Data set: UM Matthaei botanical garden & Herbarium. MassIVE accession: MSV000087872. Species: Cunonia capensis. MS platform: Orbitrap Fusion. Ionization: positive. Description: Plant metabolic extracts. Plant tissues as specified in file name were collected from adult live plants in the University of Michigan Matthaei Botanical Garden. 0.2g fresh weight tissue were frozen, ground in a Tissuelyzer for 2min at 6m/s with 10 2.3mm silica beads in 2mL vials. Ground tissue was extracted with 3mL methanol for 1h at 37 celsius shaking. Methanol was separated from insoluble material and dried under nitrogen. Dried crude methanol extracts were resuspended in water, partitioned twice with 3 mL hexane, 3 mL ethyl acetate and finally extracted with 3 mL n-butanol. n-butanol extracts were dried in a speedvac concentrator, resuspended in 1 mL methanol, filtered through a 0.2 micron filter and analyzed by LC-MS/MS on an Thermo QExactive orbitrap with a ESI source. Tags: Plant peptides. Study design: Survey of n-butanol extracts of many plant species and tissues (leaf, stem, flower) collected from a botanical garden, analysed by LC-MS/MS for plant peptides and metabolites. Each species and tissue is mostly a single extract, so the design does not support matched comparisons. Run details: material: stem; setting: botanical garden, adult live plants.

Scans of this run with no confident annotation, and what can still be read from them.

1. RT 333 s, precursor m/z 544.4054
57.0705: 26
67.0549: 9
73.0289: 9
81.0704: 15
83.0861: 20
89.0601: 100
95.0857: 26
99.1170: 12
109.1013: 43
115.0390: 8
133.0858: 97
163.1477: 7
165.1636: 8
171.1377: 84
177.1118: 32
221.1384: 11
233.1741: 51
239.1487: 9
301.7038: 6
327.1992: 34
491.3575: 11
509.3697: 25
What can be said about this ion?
C26H58NO10+; most likely C26H54O10 as [M+NH4]+. No structure assigned. This scan alone may not settle the call.
Assigned peaks: 509.3697: C26H53O9+; 491.3575: C26H51O8+; 239.1487: C10H23O6+; 233.1741: C12H25O4+; 221.1384: C10H21O5+; 177.1118: C8H17O4+; 171.1377: C10H19O2+; 165.1636: C12H21+; 163.1477: C12H19+; 133.0858: C6H13O3+; 115.0390: C5H7O3+; 109.1013: C8H13+; 99.1170: C7H15+; 95.0857: C7H11+; 89.0601: C4H9O2+; 83.0861: C6H11+; 81.0704: C6H9+; 73.0289: C3H5O2+; 67.0549: C5H7+; 57.0705: C4H9+
Ranked candidates for C26H54O10 [M+NH4]+: CCCCCCCCC(O)COCCOCCOCCOCCOCCOCCOCCOCCO 31%; OCCCCCCCCCCOCCOCCOCCOCCOCCOCCOCCOCCO (in silico) 4%; not listed 65%

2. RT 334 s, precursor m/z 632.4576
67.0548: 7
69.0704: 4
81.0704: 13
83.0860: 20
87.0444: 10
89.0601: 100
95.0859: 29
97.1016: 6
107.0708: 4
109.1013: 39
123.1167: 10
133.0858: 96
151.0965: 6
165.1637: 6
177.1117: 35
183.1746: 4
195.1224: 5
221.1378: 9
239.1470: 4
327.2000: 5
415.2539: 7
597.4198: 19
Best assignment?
C30H66NO12+; most likely C30H62O12 as [M+NH4]+. No structure assigned.
Assigned peaks: 597.4198: C30H61O11+; 415.2539: C18H39O10+; 221.1378: C10H21O5+; 195.1224: C8H19O5+; 183.1746: C12H23O+; 177.1117: C8H17O4+; 165.1637: C12H21+; 151.0965: C6H15O4+; 133.0858: C6H13O3+; 123.1167: C9H15+; 109.1013: C8H13+; 97.1016: C7H13+; 95.0859: C7H11+; 89.0601: C4H9O2+; 87.0444: C4H7O2+; 83.0860: C6H11+; 81.0704: C6H9+; 67.0548: C5H7+
Ranked candidates for C30H62O12 [M+NH4]+: OCCCCCCCCCCOCCOCCOCCOCCOCCOCCOCCOCCOCCOCCO (in silico) 9%; CCCCCCCCC(O)COCCOCCOCCOCCOCCOCCOCCOCCOCCOCCO (in silico) 5%; not listed 86%

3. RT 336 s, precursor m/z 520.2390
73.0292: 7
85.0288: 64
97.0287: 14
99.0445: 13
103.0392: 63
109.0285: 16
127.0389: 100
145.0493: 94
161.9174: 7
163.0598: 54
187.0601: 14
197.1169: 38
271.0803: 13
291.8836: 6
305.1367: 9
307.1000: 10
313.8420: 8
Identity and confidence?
C23H38NO12+; most likely C23H34O12 as [M+NH4]+. No structure assigned. This scan alone may not settle the call.
Assigned peaks: 197.1169: C11H17O3+; 187.0601: C8H11O5+; 163.0598: C6H11O5+; 145.0493: C6H9O4+; 127.0389: C6H7O3+; 109.0285: C6H5O2+; 103.0392: C4H7O3+; 99.0445: C5H7O2+; 97.0287: C5H5O2+; 85.0288: C4H5O2+; 73.0292: C3H5O2+

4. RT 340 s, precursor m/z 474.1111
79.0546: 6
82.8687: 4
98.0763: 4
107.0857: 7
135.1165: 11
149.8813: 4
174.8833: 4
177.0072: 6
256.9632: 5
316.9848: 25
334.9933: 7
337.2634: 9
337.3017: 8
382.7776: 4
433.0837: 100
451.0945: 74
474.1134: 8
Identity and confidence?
Fragments with one fitting formula: 135.1165 C10H15+, 107.0857 C8H11+, 79.0546 C6H7+.

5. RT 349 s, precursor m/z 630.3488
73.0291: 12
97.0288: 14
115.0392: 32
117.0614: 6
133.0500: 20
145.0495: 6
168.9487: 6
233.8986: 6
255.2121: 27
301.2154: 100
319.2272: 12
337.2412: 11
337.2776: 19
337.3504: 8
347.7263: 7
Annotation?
Fragments with one fitting formula: 145.0495 C6H9O4+, 133.0500 C5H9O4+, 115.0392 C5H7O3+, 97.0288 C5H5O2+.

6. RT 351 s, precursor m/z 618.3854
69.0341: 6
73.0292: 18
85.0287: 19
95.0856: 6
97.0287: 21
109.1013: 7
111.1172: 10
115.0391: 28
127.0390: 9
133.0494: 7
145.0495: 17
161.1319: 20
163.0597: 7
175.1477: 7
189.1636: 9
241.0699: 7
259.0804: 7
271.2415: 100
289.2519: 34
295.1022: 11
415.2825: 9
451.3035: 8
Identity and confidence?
Fragments with one fitting formula: 145.0495 C6H9O4+, 133.0494 C5H9O4+, 127.0390 C6H7O3+, 115.0391 C5H7O3+, 111.1172 C8H15+, 109.1013 C8H13+, 97.0287 C5H5O2+, 95.0856 C7H11+, 85.0287 C4H5O2+. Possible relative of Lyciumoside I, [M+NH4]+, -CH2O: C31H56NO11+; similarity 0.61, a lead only.

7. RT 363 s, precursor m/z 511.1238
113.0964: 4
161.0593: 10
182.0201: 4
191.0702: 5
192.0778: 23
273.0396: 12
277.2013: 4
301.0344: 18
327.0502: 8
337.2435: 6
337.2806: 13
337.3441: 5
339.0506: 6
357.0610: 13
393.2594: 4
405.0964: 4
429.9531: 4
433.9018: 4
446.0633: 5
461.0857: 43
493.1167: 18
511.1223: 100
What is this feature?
Ion formula probably C26H23O11+.
Assigned peaks: 511.1223: C26H23O11+ (precursor); 461.0857: C25H17O9+; 446.0633: C24H14O9+•; 405.0964: C23H17O7+; 357.0610: C18H13O8+; 339.0506: C18H11O7+; 327.0502: C17H11O7+; 301.0344: C15H9O7+; 273.0396: C14H9O6+; 192.0778: C11H12O3+•; 191.0702: C11H11O3+; 161.0593: C10H9O2+; 113.0964: C7H13O+

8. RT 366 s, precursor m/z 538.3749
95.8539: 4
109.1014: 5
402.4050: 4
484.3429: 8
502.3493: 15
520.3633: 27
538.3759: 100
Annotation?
Losses from the precursor: 3 H2O to 484.3429. Fragments with one fitting formula: 109.1014 C8H13+.

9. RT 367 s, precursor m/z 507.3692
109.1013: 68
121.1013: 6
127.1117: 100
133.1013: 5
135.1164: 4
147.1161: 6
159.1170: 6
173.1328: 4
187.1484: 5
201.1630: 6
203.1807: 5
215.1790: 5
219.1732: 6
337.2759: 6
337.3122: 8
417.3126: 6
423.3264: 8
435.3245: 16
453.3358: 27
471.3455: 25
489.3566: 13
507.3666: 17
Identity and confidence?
Fragments with one fitting formula: 159.1170 C12H15+, 133.1013 C10H13+, 127.1117 C8H15O+, 121.1013 C9H13+, 109.1013 C8H13+. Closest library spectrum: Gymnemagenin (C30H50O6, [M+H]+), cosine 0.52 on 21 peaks; too weak to name it.

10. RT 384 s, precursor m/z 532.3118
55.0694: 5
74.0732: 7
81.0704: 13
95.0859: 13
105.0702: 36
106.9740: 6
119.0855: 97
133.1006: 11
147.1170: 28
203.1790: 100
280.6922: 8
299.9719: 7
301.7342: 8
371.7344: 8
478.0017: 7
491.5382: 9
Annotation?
C26H46NO10+; most likely C26H42O10 as [M+NH4]+. No structure assigned. Class: Prenol lipids. This scan alone may not settle the call.
Assigned peaks: 203.1790: C15H23+; 147.1170: C11H15+; 133.1006: C10H13+; 119.0855: C9H11+; 105.0702: C8H9+; 95.0859: C7H11+; 81.0704: C6H9+
Ranked candidates for C26H42O10 [M+NH4]+: CC1=CC=CC2(C)CCC(C(C)(C)OC3OC(COC4OCC(O)(CO)C4O)C(O)C(O)C3O)CC12 (in silico) 10%; not listed 90%

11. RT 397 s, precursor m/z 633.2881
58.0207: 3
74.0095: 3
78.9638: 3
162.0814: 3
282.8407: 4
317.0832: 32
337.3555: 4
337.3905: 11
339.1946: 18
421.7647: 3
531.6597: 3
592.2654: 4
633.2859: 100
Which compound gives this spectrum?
Ion formula probably C31H46NaO12+. This scan alone may not settle the call.

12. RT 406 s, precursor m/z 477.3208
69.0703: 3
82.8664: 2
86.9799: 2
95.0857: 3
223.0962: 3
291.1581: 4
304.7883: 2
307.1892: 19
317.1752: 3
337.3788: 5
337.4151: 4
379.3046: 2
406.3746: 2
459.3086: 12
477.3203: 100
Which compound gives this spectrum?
Ion formula probably C28H45O6+. This scan alone may not settle the call.

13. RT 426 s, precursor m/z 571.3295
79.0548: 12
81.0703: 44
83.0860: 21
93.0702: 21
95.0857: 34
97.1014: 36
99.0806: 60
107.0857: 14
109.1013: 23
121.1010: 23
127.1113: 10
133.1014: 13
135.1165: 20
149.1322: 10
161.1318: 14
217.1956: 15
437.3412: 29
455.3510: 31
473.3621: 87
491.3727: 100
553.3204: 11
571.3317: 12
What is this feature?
Losses from the precursor: H2O to 553.3204, SO3 to 491.3727. Fragments with one fitting formula: 149.1322 C11H17+, 135.1165 C10H15+, 133.1014 C10H13+, 127.1113 C8H15O+, 121.1010 C9H13+, 109.1013 C8H13+, 107.0857 C8H11+, 99.0806 C6H11O+, 97.1014 C7H13+, 95.0857 C7H11+, 93.0702 C7H9+, 83.0860 C6H11+, 81.0703 C6H9+. Formula candidates: C30H51O8S+ (83% of fragment height).

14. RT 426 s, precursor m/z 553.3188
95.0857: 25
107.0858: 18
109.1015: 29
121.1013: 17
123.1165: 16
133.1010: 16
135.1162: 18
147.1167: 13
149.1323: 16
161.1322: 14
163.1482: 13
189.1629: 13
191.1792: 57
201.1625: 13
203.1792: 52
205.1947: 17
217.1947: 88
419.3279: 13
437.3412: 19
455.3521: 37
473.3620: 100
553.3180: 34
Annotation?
Ion formula probably C30H49O7S+.
Assigned peaks: 553.3180: C30H49O7S+ (precursor); 473.3620: C30H49O4+; 455.3521: C30H47O3+; 217.1947: C16H25+; 205.1947: C15H25+; 203.1792: C15H23+; 191.1792: C14H23+; 189.1629: C14H21+; 163.1482: C12H19+; 161.1322: C12H17+; 149.1323: C11H17+; 147.1167: C11H15+; 135.1162: C10H15+; 133.1010: C10H13+; 123.1165: C9H15+; 121.1013: C9H13+; 109.1015: C8H13+; 107.0858: C8H11+; 95.0857: C7H11+

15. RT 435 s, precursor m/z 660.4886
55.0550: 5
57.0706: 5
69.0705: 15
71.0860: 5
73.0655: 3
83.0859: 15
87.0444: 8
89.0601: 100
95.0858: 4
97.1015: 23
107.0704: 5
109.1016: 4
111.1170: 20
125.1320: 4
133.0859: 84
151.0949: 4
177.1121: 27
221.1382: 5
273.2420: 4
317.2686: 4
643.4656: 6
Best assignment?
[M+NH4]+ of C32H66O12; a weak lead is CCCCCCCCCCOCCOCCOCCOCCOCCOCCOCCOCCOCCOCCOCCO or something close to it.
Assigned peaks: 221.1382: C10H21O5+; 177.1121: C8H17O4+; 133.0859: C6H13O3+; 111.1170: C8H15+; 109.1016: C8H13+; 107.0704: C4H11O3+; 97.1015: C7H13+; 89.0601: C4H9O2+; 87.0444: C4H7O2+; 83.0859: C6H11+; 71.0860: C5H11+; 69.0705: C5H9+; 57.0706: C4H9+; 55.0550: C4H7+
Ranked candidates for C32H66O12 [M+NH4]+: CCCCCCCCCCOCCOCCOCCOCCOCCOCCOCCOCCOCCOCCOCCO 34%; not listed 66%
